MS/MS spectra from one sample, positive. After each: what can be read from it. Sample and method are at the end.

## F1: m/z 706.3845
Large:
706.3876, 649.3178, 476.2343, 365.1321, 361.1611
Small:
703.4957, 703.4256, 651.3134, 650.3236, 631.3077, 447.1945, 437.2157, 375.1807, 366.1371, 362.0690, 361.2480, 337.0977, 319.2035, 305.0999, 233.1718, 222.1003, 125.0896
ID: Ion formula probably C36H58NaO12+. What was isolated is the M+1 isotope of that ion. RT = 9.4 min

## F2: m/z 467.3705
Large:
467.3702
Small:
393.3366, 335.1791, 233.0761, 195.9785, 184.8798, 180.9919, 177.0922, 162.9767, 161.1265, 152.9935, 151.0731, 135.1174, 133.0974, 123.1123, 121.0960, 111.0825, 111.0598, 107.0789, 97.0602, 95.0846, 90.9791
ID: By mass alone: 121.0960 C4H13N2O2+, 95.0846 C7H11+. RT = 10.6 min

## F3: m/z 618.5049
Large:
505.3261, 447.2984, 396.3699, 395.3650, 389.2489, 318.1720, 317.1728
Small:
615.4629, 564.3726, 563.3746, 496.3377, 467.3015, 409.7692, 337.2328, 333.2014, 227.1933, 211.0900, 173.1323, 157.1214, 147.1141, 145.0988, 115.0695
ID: Ion formula probably C38H68NO5+. A better scan would help confirm this. RT = 11.1 min

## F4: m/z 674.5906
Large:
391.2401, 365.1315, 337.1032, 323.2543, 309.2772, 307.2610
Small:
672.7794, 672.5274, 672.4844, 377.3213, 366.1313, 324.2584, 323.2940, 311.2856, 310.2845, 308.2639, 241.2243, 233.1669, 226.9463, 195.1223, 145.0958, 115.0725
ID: Not annotated. RT = 11.1 min

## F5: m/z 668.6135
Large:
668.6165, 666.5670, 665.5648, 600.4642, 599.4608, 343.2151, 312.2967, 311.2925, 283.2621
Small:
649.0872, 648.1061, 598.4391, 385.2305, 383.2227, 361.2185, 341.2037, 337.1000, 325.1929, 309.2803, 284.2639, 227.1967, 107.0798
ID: Ion formula probably C41H82NO5+. A better scan would help confirm this. Much of the strong signal is not assigned to this ion. RT = 11.6 min

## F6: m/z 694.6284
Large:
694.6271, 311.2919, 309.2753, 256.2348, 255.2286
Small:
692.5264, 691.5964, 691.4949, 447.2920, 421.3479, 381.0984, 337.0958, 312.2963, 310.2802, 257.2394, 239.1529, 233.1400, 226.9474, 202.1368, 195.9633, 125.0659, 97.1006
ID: Ion formula probably C43H84NO5+. A better scan would help confirm this. Much of the strong signal is not assigned to this ion. RT = 12.1 min

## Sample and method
Organism: Homo sapiens
Acquired on: maXis
Study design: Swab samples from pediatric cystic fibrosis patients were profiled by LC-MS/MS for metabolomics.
Clinical group: pediatric cystic fibrosis
Method: maXis LC-MS/MS
Project: Pediatric CF samples
Repository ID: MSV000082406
